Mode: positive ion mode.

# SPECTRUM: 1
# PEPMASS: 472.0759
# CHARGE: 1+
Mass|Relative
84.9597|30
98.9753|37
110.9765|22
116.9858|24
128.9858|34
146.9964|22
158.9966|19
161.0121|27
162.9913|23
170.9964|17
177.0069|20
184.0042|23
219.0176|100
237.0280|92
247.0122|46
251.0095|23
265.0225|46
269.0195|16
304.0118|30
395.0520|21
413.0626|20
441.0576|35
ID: Likely metal adduct ion. (p = 0.78). Elutes at 142 s.

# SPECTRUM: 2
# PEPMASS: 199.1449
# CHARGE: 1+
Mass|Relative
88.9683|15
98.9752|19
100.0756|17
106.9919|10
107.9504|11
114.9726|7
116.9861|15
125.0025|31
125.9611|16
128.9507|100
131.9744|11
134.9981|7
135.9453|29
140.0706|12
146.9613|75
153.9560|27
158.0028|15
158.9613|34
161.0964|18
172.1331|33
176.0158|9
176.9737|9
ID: Best ion formula, uncertain: C10H19N2O2+. The call may need more than this one scan. Much of the strong signal is not assigned to this ion. Elutes at 140 s.

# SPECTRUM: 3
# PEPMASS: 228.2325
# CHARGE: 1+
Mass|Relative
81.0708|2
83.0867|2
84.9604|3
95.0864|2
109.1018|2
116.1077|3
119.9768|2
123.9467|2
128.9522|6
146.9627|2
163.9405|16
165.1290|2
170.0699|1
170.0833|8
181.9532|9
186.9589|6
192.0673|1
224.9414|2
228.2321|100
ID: Likely inorganic or metal-containing ion. (p = 0.80). Elutes at 139 s.

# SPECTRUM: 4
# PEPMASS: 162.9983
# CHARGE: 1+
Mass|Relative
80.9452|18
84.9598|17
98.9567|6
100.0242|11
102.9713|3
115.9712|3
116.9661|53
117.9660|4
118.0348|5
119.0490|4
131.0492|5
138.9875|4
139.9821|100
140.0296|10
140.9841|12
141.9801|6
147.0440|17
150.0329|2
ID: Likely inorganic or metal-containing ion. (p = 0.80). Elutes at 139 s.

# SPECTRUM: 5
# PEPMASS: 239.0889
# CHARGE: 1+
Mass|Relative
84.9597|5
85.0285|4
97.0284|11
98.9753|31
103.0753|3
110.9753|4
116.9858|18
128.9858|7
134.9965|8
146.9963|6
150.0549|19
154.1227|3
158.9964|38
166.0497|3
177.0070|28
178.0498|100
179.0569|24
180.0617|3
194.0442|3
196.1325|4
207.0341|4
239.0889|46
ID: The ion is C10H16NaO5+. This ion alone may not settle the call. Much of the strong signal is not assigned to this ion. Elutes at 141 s.

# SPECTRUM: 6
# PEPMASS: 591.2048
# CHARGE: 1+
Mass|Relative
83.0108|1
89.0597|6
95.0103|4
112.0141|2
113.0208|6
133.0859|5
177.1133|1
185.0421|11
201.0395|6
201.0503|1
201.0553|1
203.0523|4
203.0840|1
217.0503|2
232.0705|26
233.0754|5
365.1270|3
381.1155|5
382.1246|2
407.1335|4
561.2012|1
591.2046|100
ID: Likely formula C27H36O13 ([M+Na]+, ion C27H36NaO13+). (p = 0.99). Elutes at 145 s.
Fragment ions: 89.0597 = C4H9O2+ | 95.0103 = C3H4NaO2+ | 113.0208 = C3H6NaO3+ | 133.0859 = C6H13O3+ | 185.0421 = C6H10NaO5+ | 201.0395 = C8H9O6+ | 203.0523 = C6H12NaO6+ | 217.0503 = C12H9O4+ | 232.0705 = C11H13NaO4+• | 381.1155 = C16H22NaO9+ | 407.1335 = C20H23O9+ | 591.2046 = precursor
Candidates for C27H36O13 [M+Na]+, with the chance of each: Citrusin B, COc1cc(C(O)C(CO)Oc2c(OC)cc(C=CCO)cc2OC)ccc1OC1OC(CO)C(O)C(O)C1O, p=0.06 | COc1cc(C(O)C(COC2OC(CO)C(O)C(O)C2O)Oc2c(OC)cc(C=CCO)cc2OC)ccc1O, p=0.05 | Guaiacylglycerol beta-sinapyl ether 7-O-glucoside, COc1cc(C(OC2OC(CO)C(O)C(O)C2O)C(CO)Oc2c(OC)cc(C=CCO)cc2OC)ccc1O, p=0.05 | something else, p=0.84

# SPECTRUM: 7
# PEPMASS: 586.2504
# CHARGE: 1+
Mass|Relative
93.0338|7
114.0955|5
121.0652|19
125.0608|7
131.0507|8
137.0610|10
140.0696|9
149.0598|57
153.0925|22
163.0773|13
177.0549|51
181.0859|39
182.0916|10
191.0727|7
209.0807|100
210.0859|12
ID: Tentatively Citrusin B, COc1cc(C(O)C(CO)Oc2c(OC)cc(C=CCO)cc2OC)ccc1OC1OC(CO)C(O)C(O)C1O or a related isomer (C27H36O13, [M+NH4]+). (p = 0.52). Elutes at 147 s.
Fragment ions: 93.0338 = C6H5O+ | 121.0652 = C8H9O+ | 149.0598 = C9H9O2+ | 177.0549 = C10H9O3+ | 181.0859 = C10H13O3+ | 209.0807 = C11H13O4+
Candidates for C27H36O13 [M+NH4]+, with the chance of each: Citrusin B, COc1cc(C(O)C(CO)Oc2c(OC)cc(C=CCO)cc2OC)ccc1OC1OC(CO)C(O)C(O)C1O, p=0.30 | Guaiacylglycerol beta-sinapyl ether 7-O-glucoside, COc1cc(C(OC2OC(CO)C(O)C(O)C2O)C(CO)Oc2c(OC)cc(C=CCO)cc2OC)ccc1O, p=0.11 | COc1cc(C(O)C(CO)Oc2c(OC)cc(C=CCOC3OC(CO)C(O)C(O)C3O)cc2OC)ccc1O, p=0.03 | something else, p=0.56

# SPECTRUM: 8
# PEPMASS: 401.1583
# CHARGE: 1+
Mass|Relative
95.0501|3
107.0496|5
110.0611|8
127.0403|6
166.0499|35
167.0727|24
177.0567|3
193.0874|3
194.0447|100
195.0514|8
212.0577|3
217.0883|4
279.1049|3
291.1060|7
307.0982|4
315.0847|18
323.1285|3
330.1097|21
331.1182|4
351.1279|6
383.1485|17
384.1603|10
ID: Best ion formula, uncertain: C22H25O7+. A better scan would help confirm this. Much of the strong signal is not assigned to this ion. Elutes at 145 s.

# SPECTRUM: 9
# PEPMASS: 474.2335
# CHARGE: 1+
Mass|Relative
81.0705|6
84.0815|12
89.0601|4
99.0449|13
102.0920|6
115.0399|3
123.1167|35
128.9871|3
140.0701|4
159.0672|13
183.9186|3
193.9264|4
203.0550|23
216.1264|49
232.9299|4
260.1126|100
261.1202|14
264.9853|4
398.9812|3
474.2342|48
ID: Best ion formula, uncertain: C22H36NO10+. (p = 0.70). Elutes at 140 s.
Fragment ions: 81.0705 = C6H9+ | 84.0815 = C5H10N+ | 89.0601 = C4H9O2+ | 99.0449 = C5H7O2+ | 102.0920 = C5H12NO+ | 123.1167 = C9H15+ | 159.0672 = C10H9NO+• | 203.0550 = C8H11O6+ | 260.1126 = C11H18NO6+ | 474.2342 = precursor

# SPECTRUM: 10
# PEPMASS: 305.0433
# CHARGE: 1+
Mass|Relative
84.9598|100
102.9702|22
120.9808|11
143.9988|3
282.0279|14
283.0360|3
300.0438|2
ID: Likely inorganic or metal-containing ion. (p = 0.80). Elutes at 144 s.

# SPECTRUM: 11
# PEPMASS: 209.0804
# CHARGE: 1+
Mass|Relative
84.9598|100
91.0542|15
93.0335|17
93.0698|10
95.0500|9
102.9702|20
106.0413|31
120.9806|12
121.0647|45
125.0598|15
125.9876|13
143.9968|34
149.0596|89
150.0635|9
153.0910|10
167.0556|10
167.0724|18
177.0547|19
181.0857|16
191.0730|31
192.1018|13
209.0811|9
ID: The ion is C11H13O4+. Elutes at 146 s.

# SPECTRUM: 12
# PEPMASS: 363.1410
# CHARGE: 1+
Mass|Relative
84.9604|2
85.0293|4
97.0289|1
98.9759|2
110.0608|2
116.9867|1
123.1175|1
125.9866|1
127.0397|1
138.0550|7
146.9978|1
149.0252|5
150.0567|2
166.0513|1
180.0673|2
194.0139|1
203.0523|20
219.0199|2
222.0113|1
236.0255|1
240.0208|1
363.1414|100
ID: Likely formula C17H24O7 ([M+Na]+, ion C17H24NaO7+). A better scan would help confirm this. (p = 0.90). Elutes at 141 s.
Fragment ions: 85.0293 = C4H5O2+ | 97.0289 = C5H5O2+ | 123.1175 = C9H15+ | 127.0397 = C6H7O3+ | 203.0523 = C6H12NaO6+ | 363.1414 = precursor

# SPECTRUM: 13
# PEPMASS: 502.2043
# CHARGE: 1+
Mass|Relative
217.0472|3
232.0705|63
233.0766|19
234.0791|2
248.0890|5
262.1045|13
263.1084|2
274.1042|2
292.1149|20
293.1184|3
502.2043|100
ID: Likely formula C24H33NO9 ([M+Na]+, ion C24H33NNaO9+). (p = 0.79). Elutes at 145 s.
Fragment ions: 217.0472 = C10H10NaO4+ | 232.0705 = C11H13NaO4+• | 248.0890 = C11H15NNaO4+ | 262.1045 = C12H17NNaO4+ | 292.1149 = C13H19NNaO5+ | 502.2043 = precursor
Candidates for C24H33NO9 [M+Na]+, with the chance of each: COc1cc(C(NCCO)C(CO)Oc2c(OC)cc(C=CCO)cc2OC)cc(OC)c1O (in silico), p=0.20 | something else, p=0.80

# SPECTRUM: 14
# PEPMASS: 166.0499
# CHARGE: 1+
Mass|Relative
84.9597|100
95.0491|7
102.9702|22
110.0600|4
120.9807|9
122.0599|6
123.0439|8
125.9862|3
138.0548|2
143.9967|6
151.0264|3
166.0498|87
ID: The ion is C8H8NO3+. Possibly formed in the source. Much of the strong signal is not assigned to this ion. Elutes at 146 s.

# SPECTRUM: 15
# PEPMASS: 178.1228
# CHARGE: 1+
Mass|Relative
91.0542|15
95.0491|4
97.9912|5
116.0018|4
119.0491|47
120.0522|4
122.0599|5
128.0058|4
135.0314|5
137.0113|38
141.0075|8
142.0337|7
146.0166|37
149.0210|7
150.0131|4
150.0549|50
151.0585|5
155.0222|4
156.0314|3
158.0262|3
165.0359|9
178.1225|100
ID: Likely formula C11H15NO ([M+H]+, ion C11H16NO+). Elutes at 150 s.

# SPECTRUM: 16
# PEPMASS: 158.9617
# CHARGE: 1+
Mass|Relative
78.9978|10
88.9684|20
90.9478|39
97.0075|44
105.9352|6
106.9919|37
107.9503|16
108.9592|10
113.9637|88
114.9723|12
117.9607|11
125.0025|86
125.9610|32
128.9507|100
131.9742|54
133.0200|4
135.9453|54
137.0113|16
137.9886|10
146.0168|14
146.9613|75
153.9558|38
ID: Likely inorganic or metal-containing ion. (p = 0.80). Elutes at 149 s.

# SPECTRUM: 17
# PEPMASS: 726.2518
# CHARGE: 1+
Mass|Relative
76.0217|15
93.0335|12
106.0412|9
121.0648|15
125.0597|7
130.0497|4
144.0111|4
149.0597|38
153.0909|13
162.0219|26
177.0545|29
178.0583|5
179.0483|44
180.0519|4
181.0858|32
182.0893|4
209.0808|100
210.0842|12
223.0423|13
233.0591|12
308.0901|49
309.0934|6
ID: Best ion formula, uncertain: C32H44N3O14S+. Class: Carboxylic acids and derivatives. (p = 0.84). Elutes at 145 s.
Fragment ions: 76.0217 = C2H6NS+ | 93.0335 = C6H5O+ | 121.0648 = C8H9O+ | 125.0597 = C7H9O2+ | 130.0497 = C5H8NO3+ | 144.0111 = C5H6NO2S+ | 149.0597 = C9H9O2+ | 153.0909 = C9H13O2+ | 162.0219 = C5H8NO3S+ | 177.0545 = C10H9O3+ | 181.0858 = C10H13O3+ | 209.0808 = C11H13O4+ | 223.0423 = C11H11O3S+ | 308.0901 = C10H18N3O6S+
Candidates for C32H43N3O14S [M+H]+, with the chance of each: COc1cc(C(SCC(NC(=O)CCC(N)C(=O)O)C(=O)NCC(=O)O)C(CO)Oc2c(OC)cc(C=CCO)cc2OC)cc(OC)c1O (in silico), p=0.12 | something else, p=0.88

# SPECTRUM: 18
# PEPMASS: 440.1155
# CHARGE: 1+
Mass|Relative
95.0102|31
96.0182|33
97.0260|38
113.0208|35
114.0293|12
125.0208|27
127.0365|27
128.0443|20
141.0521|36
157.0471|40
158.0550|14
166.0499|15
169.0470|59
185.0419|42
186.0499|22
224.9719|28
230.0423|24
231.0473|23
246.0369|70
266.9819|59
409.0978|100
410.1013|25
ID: Likely formula C17H23NO11 ([M+Na]+, ion C17H23NNaO11+). (p = 0.77). Elutes at 142 s.
Fragment ions: 95.0102 = C3H4NaO2+ | 97.0260 = C3H6NaO2+ | 113.0208 = C3H6NaO3+ | 125.0208 = C4H6NaO3+ | 127.0365 = C4H8NaO3+ | 141.0521 = C5H10NaO3+ | 157.0471 = C5H10NaO4+ | 166.0499 = C8H8NO3+ | 169.0470 = C6H10NaO4+ | 185.0419 = C6H10NaO5+ | 230.0423 = C10H9NNaO4+ | 231.0473 = C7H12NaO7+ | 246.0369 = C10H9NNaO5+ | 409.0978 = C16H20NNaO10+•
Candidates for C17H23NO11 [M+Na]+, with the chance of each: HDM2BOA-glucoside, COc1ccc2c(c1OC)OC(OC1OC(CO)C(O)C(O)C1O)C(=O)N2OC, p=0.44 | something else, p=0.56

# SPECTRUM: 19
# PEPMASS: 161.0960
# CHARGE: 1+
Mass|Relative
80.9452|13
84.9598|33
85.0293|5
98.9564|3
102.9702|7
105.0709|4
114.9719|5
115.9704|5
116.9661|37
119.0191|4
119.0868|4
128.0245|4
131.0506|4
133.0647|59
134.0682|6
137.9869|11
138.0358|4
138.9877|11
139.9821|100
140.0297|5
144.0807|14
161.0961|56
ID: Best ion formula, uncertain: C11H13O+. A better scan would help confirm this. Much of the strong signal is not assigned to this ion. Elutes at 141 s.

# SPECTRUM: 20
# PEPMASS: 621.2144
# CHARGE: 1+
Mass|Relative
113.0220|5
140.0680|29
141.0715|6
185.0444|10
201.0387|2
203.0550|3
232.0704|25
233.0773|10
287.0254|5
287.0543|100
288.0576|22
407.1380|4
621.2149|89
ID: Likely formula C28H38O14 ([M+Na]+, ion C28H38NaO14+). (p = 0.98). Elutes at 145 s.
Fragment ions: 185.0444 = C8H9O5+ | 232.0704 = C11H13NaO4+• | 287.0254 = C7H11O12+ | 287.0543 = C15H11O6+ | 407.1380 = C13H27O14+ | 621.2149 = precursor
Candidates for C28H38O14 [M+Na]+, with the chance of each: COc1cc(C(O)C(COC2OC(CO)C(O)C(O)C2O)Oc2c(OC)cc(CC=CO)cc2OC)cc(OC)c1O, p=0.10 | COc1cc(C(OC2OC(CO)C(O)C(O)C2O)C(CO)Oc2c(OC)cc(C=CCO)cc2OC)cc(OC)c1O, p=0.09 | COc1cc(C=CCO)cc(OC)c1OC(CO)C(O)c1cc(OC)c(OC2OC(CO)C(O)C(O)C2O)c(OC)c1, p=0.04 | something else, p=0.77

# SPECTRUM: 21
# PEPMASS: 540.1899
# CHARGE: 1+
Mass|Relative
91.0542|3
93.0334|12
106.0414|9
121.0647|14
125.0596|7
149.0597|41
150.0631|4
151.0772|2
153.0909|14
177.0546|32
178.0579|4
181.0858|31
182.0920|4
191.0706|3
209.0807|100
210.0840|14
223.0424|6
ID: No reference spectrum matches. No confident formula. Small ions: 125.0596 C7H9O2+, 121.0647 C8H9O+, 93.0334 C6H5O+. Elutes at 139 s.

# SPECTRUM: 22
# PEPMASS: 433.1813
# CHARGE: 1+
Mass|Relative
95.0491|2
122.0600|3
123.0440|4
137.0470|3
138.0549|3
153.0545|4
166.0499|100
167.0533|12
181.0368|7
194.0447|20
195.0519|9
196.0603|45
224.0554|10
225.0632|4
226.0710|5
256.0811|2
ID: Likely formula C18H25NO10 ([M+NH4]+, ion C18H29N2O10+). (p = 0.81). Elutes at 142 s.
Fragment ions: 153.0545 = C8H9O3+ | 166.0499 = C8H8NO3+ | 194.0447 = C9H8NO4+ | 196.0603 = C9H10NO4+ | 224.0554 = C10H10NO5+ | 226.0710 = C10H12NO5+

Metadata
Species: Zea mays with Bacillus subtilis
Acquired on: Q-Exactive
Preparation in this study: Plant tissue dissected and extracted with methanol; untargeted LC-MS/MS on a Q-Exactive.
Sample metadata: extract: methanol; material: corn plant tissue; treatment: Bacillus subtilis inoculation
Title: Corn-Bacillus Interaction V
Tags: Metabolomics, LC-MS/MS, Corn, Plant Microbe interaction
